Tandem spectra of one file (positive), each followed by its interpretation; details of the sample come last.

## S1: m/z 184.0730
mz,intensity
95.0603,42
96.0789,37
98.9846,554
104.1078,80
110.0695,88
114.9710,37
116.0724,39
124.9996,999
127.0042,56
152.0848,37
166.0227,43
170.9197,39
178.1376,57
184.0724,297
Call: Ion formula probably C5H15NO4P+. May be an in-source fragment. tR 66 s.
Fragment ions: 184.0724 C5H15NO4P+ precursor; 124.9996 C2H6O4P+ (C3H9N lost); 98.9846 H4O4P+ (C5H11N lost)

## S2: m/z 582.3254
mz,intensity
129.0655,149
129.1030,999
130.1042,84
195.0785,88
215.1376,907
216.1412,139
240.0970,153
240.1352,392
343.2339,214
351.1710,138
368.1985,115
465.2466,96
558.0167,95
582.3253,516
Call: Ion C26H44N7O8+, likely [M+H]+ of C26H43N7O8; structure open. tR 174 s.
Fragment ions: 582.3253 C26H44N7O8+ precursor; 343.2339 C16H31N4O4+; 240.1352 C13H20O4+•; 240.0970 C10H14N3O4+; 215.1376 C10H19N2O3+; 129.0655 C5H9N2O2+
Chance of each structure for C26H43N7O8 [M+H]+: CC(C)C(NC(=O)C1CCCN1C(=O)C(CCCCN)NC(=O)C(CCC(N)=O)NC(=O)C1CCC(=O)N1)C(=O)O (in silico): 0.17; not listed: 0.83

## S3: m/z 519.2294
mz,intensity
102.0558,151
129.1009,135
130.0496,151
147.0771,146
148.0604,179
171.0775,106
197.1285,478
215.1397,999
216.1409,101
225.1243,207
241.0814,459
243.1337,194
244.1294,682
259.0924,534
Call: Ion C21H35N4O11+, likely [M+H]+ of C21H34N4O11; structure open. tR 208 s.
Fragment ions: 259.0924 C10H15N2O6+; 244.1294 C10H18N3O4+; 243.1337 C11H19N2O4+; 241.0814 C10H13N2O5+; 197.1285 C10H17N2O2+; 148.0604 C5H10NO4+; 130.0496 C5H8NO3+
Chance of each structure for C21H34N4O11 [M+H]+: CC(C)CC(NC(=O)C(N)CCC(=O)O)C(=O)NC(CCC(=O)O)C(=O)NC(CCC(=O)O)C(=O)O (in silico): 0.10; CCC(C)C(NC(=O)C(N)CCC(=O)O)C(=O)NC(CCC(=O)O)C(=O)NC(CCC(=O)O)C(=O)O (in silico): 0.03; not listed: 0.87

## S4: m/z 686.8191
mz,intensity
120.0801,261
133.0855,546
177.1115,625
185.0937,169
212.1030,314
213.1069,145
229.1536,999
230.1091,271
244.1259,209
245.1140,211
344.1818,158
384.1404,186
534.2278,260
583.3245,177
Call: Fragments with one fitting formula: 133.0855 C6H13O3+, 120.0801 C8H10N+. Possible markers: 133.0855 (polyethylene glycol unit), 120.0801 (phenylalanine immonium). tR 391 s.

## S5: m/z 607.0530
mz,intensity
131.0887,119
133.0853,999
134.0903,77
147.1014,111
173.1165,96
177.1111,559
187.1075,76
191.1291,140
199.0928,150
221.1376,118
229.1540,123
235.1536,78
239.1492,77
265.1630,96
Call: Fragments with one fitting formula: 173.1165 C9H17O3+, 147.1014 C7H15O3+, 133.0853 C6H13O3+. Possible markers: 133.0853 (polyethylene glycol unit). tR 397 s.

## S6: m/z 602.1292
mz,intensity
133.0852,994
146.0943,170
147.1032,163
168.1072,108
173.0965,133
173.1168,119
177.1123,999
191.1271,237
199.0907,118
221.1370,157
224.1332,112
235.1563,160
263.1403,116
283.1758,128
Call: Fragments with one fitting formula: 173.1168 C9H17O3+, 133.0852 C6H13O3+. Possible markers: 133.0852 (polyethylene glycol unit). tR 401 s.

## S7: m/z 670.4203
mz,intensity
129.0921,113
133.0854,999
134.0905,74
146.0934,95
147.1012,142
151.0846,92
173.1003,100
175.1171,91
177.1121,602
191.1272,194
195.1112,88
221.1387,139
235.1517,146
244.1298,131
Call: Fragments with one fitting formula: 147.1012 C7H15O3+, 133.0854 C6H13O3+. Possible markers: 133.0854 (polyethylene glycol unit). tR 405 s.

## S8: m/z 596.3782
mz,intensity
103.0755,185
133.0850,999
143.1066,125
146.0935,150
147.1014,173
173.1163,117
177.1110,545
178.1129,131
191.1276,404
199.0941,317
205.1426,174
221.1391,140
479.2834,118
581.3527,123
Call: Fragments with one fitting formula: 147.1014 C7H15O3+, 143.1066 C8H15O2+, 103.0755 C5H11O2+. tR 443 s.

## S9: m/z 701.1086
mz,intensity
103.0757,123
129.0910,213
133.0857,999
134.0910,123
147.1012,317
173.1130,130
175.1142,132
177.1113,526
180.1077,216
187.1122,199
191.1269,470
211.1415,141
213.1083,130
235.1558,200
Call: Fragments with one fitting formula: 147.1012 C7H15O3+, 133.0857 C6H13O3+, 129.0910 C7H13O2+. Possible markers: 133.0857 (polyethylene glycol unit). tR 450 s.

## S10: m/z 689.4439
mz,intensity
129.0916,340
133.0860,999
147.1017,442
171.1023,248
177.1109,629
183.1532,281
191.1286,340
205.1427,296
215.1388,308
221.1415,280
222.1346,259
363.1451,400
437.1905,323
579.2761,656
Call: Fragments with one fitting formula: 147.1017 C7H15O3+, 133.0860 C6H13O3+. Possible markers: 133.0860 (polyethylene glycol unit). tR 461 s.

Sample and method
Organism: Staphylococcus aureus
MS platform: maXis
Sample metadata: strain: JE2; material: culture XAD16 extract; extract: methanol-water (4:1); medium: BHI with XAD16; method: C18 reversed phase, maXis Q-TOF, ESI positive; treatment: monoculture; setting: anaerobic
Data set: C.acnes and S.aureus BHI coculture Pre XAD
Keywords: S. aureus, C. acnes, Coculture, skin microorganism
